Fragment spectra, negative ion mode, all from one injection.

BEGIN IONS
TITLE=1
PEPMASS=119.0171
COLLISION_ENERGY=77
119.0172 999 C4H7O2S- precursor
76.9701 536 CHO2S- loss of C3H6
60.9754 124 CHOS- loss of C3H6O
59.9672 85
101.0064 51 C4H5OS- loss of H2O
END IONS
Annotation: Ion formula probably C4H7O2S-. Likely class: Sulfonyls. Estimated probability 0.51. tR 18.4 min.

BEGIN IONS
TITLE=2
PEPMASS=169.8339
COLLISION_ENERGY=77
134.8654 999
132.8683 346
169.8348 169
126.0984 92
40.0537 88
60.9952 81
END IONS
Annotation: Reads as inorganic or metal-containing ion. A better scan would help confirm this. Estimated probability 0.78. tR 18.4 min.

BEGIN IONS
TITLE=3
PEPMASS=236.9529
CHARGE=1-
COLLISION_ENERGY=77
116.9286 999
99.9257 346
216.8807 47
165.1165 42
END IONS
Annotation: Reads as inorganic or metal-containing ion. Estimated probability 0.65. tR 18.4 min.

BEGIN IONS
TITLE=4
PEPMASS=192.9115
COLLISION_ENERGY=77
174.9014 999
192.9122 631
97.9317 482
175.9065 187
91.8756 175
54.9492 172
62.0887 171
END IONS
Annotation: Reads as inorganic or metal-containing ion. A better scan would help confirm this. Estimated probability 0.78. tR 18.4 min.

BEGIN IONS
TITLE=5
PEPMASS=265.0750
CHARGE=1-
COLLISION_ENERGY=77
59.0138 999 C2H3O2-
96.9602 237 HO4S-
127.0758 125 C7H11O2-
END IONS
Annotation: Ion C10H17O6S-, likely [M-H]- of C10H18O6S; structure open. Estimated probability 0.71. tR 18.5 min.

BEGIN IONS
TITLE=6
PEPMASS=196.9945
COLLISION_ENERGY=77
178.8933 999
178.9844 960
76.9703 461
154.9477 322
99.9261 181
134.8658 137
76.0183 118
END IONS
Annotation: Reads as inorganic or metal-containing ion. Estimated probability 0.80. The spectrum may be mixed. tR 18.5 min.

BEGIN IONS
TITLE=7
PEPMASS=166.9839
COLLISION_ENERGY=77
148.9736 999 C4H5O2S2- loss of H2O
166.9850 958 C4H7O3S2- precursor
76.9702 651 CHO2S- loss of C3H6OS
126.8566 328
END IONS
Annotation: Ion formula probably C4H7O3S2-. A better scan would help confirm this. Estimated probability 0.84. tR 18.5 min.

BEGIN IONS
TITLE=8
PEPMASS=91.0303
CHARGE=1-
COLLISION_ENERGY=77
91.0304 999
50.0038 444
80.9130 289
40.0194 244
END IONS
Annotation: Ion formula C5H3N2-; adduct and structure open. tR 18.5 min.

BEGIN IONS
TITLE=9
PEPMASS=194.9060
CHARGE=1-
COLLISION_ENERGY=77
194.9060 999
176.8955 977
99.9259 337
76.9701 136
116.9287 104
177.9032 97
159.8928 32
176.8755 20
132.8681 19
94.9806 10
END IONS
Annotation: Reads as inorganic or metal-containing ion. Estimated probability 0.80. tR 18.5 min.

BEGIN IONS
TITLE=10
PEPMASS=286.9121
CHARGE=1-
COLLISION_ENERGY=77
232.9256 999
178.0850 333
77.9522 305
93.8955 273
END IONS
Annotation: Reads as inorganic or metal-containing ion. Estimated probability 0.65. tR 18.5 min.

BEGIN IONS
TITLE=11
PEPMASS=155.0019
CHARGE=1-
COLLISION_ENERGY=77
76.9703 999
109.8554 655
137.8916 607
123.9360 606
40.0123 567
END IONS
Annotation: Ion formula probably C3H7O5S-. A better scan would help confirm this. tR 18.5 min.

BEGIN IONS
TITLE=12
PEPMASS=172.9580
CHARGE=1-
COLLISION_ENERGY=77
154.9477 999 C2H3O4S2- loss of H2O
76.9700 323 CHO2S- loss of CH4O3S
172.9593 58 C2H5O5S2- precursor
69.9264 38
END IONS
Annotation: Ion formula probably C2H5O5S2-. A better scan would help confirm this. Estimated probability 0.81. tR 18.5 min.

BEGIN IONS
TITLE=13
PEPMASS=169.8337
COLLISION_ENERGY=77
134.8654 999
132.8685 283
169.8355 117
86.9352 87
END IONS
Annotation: Reads as inorganic or metal-containing ion. A better scan would help confirm this. Estimated probability 0.78. tR 18.5 min.

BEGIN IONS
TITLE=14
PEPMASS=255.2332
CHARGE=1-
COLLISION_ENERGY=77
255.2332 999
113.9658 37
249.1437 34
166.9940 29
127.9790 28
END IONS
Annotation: Ion formula C16H31O2-; adduct and structure open. tR 18.5 min.

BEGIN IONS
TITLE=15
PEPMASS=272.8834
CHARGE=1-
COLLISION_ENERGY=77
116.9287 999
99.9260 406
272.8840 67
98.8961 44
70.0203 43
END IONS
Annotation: Reads as inorganic or metal-containing ion. Estimated probability 0.65. tR 18.5 min.

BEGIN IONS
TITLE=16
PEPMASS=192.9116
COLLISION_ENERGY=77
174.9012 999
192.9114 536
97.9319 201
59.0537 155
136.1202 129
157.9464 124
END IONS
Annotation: Reads as inorganic or metal-containing ion. Estimated probability 0.65. tR 18.5 min.

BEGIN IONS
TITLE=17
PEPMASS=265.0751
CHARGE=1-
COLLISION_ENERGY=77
59.0139 999 C2H3O2-
96.9600 314 HO4S-
173.0278 134 C7H9O3S- loss of C3H8O3
114.8556 120
117.9055 108
END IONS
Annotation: Ion formula probably C10H17O6S-. Estimated probability 0.80. tR 18.5 min.

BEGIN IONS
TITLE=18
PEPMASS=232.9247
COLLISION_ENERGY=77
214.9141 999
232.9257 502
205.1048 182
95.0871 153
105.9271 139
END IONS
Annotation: Reads as inorganic or metal-containing ion. Estimated probability 0.65. tR 18.5 min.

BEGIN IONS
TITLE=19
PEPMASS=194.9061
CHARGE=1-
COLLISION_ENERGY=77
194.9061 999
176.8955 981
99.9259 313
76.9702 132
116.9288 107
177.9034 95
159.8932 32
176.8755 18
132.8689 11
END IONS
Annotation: Reads as inorganic or metal-containing ion. Estimated probability 0.80. tR 18.5 min.

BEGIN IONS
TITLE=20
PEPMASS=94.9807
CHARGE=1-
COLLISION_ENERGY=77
76.9702 999 CHO2S- loss of H2O
94.9808 414 CH3O3S- precursor
59.9677 40
END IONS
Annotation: Ion formula CH3O3S-; adduct and structure open. A better scan would help confirm this. Estimated probability 0.90. tR 18.5 min.
Chance of each structure for CH4O3S [M-H]-: 23% Methanesulfonic acid, CS(=O)(=O)O; 3% C=S(=O)(O)O; 74% other

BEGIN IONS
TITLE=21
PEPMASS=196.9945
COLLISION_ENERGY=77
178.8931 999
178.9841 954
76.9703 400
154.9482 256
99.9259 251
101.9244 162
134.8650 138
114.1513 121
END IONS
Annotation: Reads as inorganic or metal-containing ion. Estimated probability 0.80. The spectrum may be mixed. tR 18.5 min.

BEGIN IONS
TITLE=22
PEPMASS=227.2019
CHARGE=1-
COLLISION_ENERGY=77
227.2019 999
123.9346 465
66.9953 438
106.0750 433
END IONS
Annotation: Ion formula C14H27O2-; adduct and structure open. Much of the strong signal is not assigned to this ion. tR 18.5 min.

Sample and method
Organism: Escherichia coli
Mass spectrometer: Thermo Orbitrap Exploris 240
Material: bacterial cell pellet
Dose: 4x MIC
Time: 4 h
Strain: clinical isolate
Data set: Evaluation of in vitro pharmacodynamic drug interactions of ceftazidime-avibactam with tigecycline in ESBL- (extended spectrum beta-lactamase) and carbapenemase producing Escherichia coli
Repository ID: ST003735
